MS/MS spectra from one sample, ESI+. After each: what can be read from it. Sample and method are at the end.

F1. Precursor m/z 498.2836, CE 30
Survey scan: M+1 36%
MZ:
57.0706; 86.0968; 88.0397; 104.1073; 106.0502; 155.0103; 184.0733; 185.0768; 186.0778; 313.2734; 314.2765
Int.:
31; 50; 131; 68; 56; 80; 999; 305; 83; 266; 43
Tentatively the lipid LPS 16:0 (C22H44NO9P, [M+H]+). It comes off at 714 s.
Peak formulas, by exact mass: m/z 86.0968 C5H12N+ | m/z 88.0397 C3H6NO2+ | m/z 104.1073 C5H14NO+ | m/z 106.0502 C3H8NO3+ | m/z 155.0103 C3H8O5P+ | m/z 184.0733 C5H15NO4P+ | m/z 313.2734 C19H37O3+

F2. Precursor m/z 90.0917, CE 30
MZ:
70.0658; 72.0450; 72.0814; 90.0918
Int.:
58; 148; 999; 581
[M+H]+ of C4H11NO, probably Dimethylethanolamine, CN(C)CCO. Class: Organonitrogen compounds. The spectrum may be mixed. It comes off at 709 s.
Peak formulas, by exact mass: m/z 72.0814 C4H10N+ (H2O lost) | m/z 90.0918 C4H12NO+ (precursor)
Possible structures for C4H11NO [M+H]+ (probability): Dimethylethanolamine, CN(C)CCO, p=76% | other, p=24%

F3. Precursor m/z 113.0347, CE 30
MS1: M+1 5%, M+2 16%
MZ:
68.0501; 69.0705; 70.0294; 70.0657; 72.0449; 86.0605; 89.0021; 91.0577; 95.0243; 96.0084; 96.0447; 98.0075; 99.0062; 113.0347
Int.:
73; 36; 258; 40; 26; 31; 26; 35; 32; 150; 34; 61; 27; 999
Tentatively Uracil, O=c1cc[nH]c(=O)[nH]1 (C4H4N2O2, [M+H]+). It comes off at 710 s.
Peak formulas, by exact mass: m/z 70.0294 C3H4NO+ (HNCO lost) | m/z 95.0243 C4H3N2O+ (H2O lost) | m/z 96.0084 C4H2NO2+ (NH3 lost) | m/z 113.0347 C4H5N2O2+ (precursor)
Possible structures for C4H4N2O2 [M+H]+ (probability): Uracil, O=c1cc[nH]c(=O)[nH]1, p=55% | other, p=45%

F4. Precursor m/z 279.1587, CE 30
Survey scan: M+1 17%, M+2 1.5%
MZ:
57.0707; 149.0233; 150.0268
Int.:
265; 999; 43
Tentatively Dibutyl phthalate, CCCCOC(=O)c1ccccc1C(=O)OCCCC or a related isomer (C16H22O4, [M+H]+). Class: Benzene and substituted derivatives. It comes off at 718 s.
Peak formulas, by exact mass: m/z 57.0707 C4H9+ | m/z 149.0233 C8H5O3+
Possible structures for C16H22O4 [M+H]+ (probability): Dibutyl phthalate, CCCCOC(=O)c1ccccc1C(=O)OCCCC, p=55% | Diisobutyl phthalate, CC(C)COC(=O)c1ccccc1C(=O)OCC(C)C, p=11% | other, p=34%

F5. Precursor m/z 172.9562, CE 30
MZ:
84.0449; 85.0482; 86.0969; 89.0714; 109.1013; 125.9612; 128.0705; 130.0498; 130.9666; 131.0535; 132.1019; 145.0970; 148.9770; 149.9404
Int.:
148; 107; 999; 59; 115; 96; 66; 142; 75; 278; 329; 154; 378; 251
Not annotated. The spectrum may be mixed. It comes off at 708 s.

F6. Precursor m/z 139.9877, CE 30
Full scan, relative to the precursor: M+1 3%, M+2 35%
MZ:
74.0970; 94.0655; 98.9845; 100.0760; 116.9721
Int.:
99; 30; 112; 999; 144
Unassigned. It comes off at 720 s.

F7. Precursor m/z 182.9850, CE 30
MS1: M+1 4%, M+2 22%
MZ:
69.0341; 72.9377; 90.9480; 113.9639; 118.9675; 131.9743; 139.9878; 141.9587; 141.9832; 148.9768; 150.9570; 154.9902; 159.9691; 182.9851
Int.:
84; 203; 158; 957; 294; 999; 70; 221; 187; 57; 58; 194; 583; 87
Reads as inorganic or metal-containing ion. It comes off at 707 s.

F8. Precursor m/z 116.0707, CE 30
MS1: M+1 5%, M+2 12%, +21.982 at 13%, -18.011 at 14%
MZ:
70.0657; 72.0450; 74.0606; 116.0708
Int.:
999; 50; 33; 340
[M+H]+ of C5H9NO2, probably Proline, O=C(O)C1CCCN1. Class: Carboxylic acids and derivatives. It comes off at 750 s.
Peak formulas, by exact mass: m/z 70.0657 C4H8N+ pyrrolinium (proline/pyrrolidine immonium) | m/z 72.0450 C3H6NO+ (C2H4O lost) | m/z 116.0708 C5H10NO2+ (precursor)
Possible structures for C5H9NO2 [M+H]+ (probability): Proline, O=C(O)C1CCCN1, p=79% | other, p=21%

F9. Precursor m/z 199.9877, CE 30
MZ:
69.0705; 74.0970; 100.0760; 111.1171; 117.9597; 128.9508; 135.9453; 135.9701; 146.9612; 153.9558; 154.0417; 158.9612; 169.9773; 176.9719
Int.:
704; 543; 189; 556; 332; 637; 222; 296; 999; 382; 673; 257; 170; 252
Probably not a sample metabolite as such: iron adduct ion, FeC5H8N2O3+. The spectrum may be mixed. It comes off at 710 s.

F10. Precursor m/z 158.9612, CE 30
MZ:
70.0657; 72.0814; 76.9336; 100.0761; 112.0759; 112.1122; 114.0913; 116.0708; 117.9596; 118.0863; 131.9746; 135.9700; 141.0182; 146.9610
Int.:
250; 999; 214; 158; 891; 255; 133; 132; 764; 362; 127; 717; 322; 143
Unassigned. The spectrum may be mixed. It comes off at 708 s.

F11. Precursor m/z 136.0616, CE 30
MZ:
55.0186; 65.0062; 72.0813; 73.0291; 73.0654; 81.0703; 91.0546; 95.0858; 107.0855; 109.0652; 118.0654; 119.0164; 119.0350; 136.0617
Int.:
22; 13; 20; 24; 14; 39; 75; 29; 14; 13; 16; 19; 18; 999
Tentative composition C5H6N5+. It comes off at 751 s.

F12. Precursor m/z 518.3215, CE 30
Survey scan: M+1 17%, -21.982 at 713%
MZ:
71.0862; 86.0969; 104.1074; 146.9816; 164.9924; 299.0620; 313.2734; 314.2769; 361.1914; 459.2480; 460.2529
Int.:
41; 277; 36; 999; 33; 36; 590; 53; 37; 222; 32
Tentatively the lipid LPC 16:0 (C24H50NO7P, [M+Na]+). It comes off at 717 s.
Peak formulas, by exact mass: m/z 71.0862 C5H11+ | m/z 86.0969 C5H12N+ | m/z 146.9816 C2H5NaO4P+ | m/z 313.2734 C19H37O3+ | m/z 459.2480 C21H41NaO7P+ (C3H9N lost)

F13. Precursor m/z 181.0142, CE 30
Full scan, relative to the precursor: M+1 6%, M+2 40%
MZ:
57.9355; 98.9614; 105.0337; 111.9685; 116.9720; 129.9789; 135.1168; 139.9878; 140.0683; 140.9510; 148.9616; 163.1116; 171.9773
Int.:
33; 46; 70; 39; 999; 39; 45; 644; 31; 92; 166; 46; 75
Reads as inorganic or metal-containing ion. It comes off at 751 s.

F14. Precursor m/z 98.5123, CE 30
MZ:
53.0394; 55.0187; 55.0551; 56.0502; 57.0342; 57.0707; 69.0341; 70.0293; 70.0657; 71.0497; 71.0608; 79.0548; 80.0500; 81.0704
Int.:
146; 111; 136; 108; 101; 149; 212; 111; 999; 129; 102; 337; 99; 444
Unknown. It comes off at 751 s.

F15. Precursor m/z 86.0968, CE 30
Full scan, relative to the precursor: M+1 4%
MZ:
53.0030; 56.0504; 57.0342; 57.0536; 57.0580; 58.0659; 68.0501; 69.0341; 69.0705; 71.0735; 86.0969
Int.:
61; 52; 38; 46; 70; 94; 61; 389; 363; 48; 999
C5H12N+; most likely C5H11N as [M+H]+. No structure assigned. It comes off at 714 s.

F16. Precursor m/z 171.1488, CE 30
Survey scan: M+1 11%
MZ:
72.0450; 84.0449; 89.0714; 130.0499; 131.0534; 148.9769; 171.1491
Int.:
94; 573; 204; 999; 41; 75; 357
Tentative composition C9H19N2O+. It comes off at 713 s.

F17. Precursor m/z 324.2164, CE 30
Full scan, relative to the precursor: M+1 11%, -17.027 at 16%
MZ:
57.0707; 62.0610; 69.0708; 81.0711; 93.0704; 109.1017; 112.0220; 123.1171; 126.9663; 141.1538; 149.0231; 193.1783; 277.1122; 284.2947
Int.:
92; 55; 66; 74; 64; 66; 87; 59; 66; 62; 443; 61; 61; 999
Tentative composition C18H30NO4+. Some main peaks are unassigned, so the spectrum may be mixed. It comes off at 711 s.

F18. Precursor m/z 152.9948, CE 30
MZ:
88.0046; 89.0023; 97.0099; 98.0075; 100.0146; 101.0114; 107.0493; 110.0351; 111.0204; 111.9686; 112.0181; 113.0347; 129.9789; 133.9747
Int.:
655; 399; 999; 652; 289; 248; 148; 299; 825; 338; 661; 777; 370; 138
Unassigned. The spectrum may be mixed. It comes off at 710 s.

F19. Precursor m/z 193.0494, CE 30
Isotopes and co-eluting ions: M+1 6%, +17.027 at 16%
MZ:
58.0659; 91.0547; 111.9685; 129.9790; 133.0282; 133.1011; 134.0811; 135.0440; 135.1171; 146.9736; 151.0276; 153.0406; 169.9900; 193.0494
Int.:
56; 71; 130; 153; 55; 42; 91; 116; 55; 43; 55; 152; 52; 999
Neutral losses: C2H4O2 to 133.0282. Low-mass fragments fit 91.0547 C7H7+. Possible markers: 91.0547 (benzyl or tropylium). It comes off at 715 s.

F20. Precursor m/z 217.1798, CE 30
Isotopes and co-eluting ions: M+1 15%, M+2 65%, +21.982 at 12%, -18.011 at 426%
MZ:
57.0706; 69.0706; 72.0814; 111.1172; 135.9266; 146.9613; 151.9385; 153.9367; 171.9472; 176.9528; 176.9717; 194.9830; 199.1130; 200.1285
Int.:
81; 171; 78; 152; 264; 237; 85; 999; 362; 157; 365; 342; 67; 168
C12H25O3+; most likely C12H24O3 as [M+H]+. No structure assigned. Some main peaks are unassigned, so the spectrum may be mixed. It comes off at 708 s.

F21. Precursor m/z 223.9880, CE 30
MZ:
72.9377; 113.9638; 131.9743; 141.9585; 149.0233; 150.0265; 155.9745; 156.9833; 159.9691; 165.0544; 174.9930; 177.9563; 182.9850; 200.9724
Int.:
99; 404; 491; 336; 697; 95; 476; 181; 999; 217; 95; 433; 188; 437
Probably not a sample metabolite as such: iron adduct ion, FeC7H8N2O3+. The spectrum may be mixed. It comes off at 718 s.

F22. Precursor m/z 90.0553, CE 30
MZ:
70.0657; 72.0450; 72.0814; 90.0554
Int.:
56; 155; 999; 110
Composition C3H8NO2+; not identified further. Some main peaks are unassigned, so the spectrum may be mixed. The spectrum may be mixed. It comes off at 711 s.

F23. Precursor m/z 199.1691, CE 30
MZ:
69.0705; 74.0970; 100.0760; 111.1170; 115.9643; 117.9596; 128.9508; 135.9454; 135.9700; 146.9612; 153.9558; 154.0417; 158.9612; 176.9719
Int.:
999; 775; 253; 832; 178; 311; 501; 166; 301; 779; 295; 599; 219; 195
C12H23O2+; most likely C12H22O2 as [M+H]+. No structure assigned. Some main peaks are unassigned, so the spectrum may be mixed. The spectrum may be mixed. It comes off at 720 s.

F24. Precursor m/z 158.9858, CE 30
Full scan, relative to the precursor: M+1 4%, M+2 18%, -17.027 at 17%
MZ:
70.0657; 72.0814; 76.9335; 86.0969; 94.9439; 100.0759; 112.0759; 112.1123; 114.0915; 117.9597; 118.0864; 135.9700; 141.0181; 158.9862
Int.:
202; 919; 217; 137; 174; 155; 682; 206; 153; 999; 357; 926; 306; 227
Unassigned. It comes off at 745 s.

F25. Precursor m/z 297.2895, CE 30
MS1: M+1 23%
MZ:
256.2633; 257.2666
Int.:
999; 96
Tentative composition C18H37N2O+. It comes off at 717 s.
Peak formulas, by exact mass: m/z 256.2633 C16H34NO+ (C2H3N lost)

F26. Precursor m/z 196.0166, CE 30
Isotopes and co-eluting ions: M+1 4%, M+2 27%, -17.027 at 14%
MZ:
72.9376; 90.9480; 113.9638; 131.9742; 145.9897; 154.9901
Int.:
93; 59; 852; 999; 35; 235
Reads as inorganic or metal-containing ion. It comes off at 717 s.

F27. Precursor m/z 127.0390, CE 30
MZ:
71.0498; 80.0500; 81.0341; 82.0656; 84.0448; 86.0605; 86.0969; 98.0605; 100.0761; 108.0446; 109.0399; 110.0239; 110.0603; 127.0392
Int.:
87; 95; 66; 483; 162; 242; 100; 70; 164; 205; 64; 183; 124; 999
Low-mass fragments fit 81.0341 C5H5O+, 71.0498 C4H7O+. The spectrum may be mixed. It comes off at 708 s.

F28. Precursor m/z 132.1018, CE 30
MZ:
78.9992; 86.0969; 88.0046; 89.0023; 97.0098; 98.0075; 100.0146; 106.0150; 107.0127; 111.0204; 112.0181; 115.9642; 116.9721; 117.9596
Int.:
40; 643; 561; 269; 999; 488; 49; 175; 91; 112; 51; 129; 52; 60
Composition C6H14NO2+; not identified further. Some main peaks are unassigned, so the spectrum may be mixed. The spectrum may be mixed. It comes off at 750 s.

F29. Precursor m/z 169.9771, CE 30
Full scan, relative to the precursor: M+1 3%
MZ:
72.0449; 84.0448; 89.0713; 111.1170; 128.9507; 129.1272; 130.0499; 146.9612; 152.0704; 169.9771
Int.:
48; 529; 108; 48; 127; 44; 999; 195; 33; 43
Probably not a sample metabolite as such: iron adduct ion, FeC4H6N2O2+. It comes off at 712 s.

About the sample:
Organism: Mus musculus
Instrument: Thermo Q Exactive Orbitrap
Study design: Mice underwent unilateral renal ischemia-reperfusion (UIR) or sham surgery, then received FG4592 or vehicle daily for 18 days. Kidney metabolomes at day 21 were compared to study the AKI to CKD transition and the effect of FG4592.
Material: kidney
Strain: C57BL/6
Time: day 21 after surgery
Treatment: sham surgery
Method: positive mode
Study: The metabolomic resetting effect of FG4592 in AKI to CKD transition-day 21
